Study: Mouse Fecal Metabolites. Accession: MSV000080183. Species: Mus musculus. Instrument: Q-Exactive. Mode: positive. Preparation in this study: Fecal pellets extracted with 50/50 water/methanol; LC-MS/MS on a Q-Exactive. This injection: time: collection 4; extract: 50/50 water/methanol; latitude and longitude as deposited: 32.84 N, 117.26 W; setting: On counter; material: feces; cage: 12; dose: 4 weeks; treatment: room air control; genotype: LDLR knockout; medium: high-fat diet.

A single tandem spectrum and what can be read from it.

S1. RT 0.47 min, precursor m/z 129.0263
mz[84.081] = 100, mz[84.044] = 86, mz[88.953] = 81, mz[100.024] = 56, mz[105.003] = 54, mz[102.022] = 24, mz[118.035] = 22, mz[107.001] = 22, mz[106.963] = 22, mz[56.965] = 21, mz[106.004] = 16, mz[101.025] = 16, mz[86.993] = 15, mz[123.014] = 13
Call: Low-mass fragments fit 84.044 C4H6NO+. Often a marker: 84.044 (glutamate or glutamine fragment); isomers are possible.
